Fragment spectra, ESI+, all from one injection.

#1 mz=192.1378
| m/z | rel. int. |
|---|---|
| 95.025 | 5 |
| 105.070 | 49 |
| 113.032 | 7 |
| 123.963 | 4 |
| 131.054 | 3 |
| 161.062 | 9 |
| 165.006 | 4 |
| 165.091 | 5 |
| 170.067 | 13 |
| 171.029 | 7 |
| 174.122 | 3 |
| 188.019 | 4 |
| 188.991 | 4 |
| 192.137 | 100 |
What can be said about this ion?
Best ion formula, uncertain: C12H18NO+. Estimated probability 0.83. Eluted at 2.2 min.
Peak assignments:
  105.070 = C8H9+
  192.137 = precursor

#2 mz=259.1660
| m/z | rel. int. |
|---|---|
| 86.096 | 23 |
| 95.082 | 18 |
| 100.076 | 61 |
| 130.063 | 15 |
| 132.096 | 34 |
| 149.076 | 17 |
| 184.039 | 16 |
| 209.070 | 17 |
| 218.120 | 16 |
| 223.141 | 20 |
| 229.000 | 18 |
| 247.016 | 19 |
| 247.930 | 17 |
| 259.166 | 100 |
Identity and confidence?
By mass alone: 86.096 C5H12N+. Eluted at 1.9 min.

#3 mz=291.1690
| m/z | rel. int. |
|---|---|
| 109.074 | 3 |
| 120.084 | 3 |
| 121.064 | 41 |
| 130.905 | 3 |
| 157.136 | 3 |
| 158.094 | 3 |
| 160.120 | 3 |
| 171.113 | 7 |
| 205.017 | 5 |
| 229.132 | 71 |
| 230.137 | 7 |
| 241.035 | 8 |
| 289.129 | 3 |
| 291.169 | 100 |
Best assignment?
Best ion formula, uncertain: C16H23N2O3+. This ion alone may not settle the call. Estimated probability 0.53. Eluted at 2.4 min.
Peak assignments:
  121.064 = C8H9O+
  229.132 = C14H17N2O+
  291.169 = precursor

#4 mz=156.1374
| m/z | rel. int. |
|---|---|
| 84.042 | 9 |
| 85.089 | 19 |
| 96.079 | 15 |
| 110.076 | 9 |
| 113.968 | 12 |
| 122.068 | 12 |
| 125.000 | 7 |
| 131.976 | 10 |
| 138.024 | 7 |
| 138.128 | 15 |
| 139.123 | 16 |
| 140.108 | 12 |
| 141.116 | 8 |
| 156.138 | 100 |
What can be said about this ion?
Best ion formula, uncertain: C9H18NO+. Eluted at 0.5 min.

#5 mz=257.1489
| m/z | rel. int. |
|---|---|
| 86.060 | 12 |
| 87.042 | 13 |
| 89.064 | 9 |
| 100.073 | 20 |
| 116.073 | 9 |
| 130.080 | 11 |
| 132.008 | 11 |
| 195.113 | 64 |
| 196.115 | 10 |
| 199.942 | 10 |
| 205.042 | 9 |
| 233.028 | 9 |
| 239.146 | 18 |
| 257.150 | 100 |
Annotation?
By mass alone: 86.060 C4H8NO+. Eluted at 1.1 min.

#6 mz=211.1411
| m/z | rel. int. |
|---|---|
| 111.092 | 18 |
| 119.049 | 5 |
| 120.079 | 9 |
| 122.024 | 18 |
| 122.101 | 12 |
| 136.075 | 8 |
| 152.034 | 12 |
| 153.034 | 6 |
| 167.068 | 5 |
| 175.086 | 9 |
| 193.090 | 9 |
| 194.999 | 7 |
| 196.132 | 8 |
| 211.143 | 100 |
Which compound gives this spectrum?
Neutral losses: C3H9NO2 to 120.079. Eluted at 1.9 min.

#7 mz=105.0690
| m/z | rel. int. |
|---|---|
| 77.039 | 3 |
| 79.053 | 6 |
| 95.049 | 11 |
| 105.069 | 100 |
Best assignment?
The ion is C8H9+. Eluted at 1.0 min.

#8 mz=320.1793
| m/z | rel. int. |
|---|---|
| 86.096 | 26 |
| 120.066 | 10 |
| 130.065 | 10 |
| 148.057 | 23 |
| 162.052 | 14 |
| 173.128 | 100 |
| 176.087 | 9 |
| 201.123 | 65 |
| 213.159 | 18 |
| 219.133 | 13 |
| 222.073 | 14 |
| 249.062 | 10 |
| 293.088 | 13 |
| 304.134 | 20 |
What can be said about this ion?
By mass alone: 130.065 C9H8N+, 86.096 C5H12N+. Eluted at 0.9 min.

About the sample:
Organism or sample type: Homo sapiens
Mass spectrometer: maXis impact HD
Sample: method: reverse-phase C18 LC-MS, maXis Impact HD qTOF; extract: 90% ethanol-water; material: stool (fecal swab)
Title: American Gut Phase 1 - Metabolomics
Accession: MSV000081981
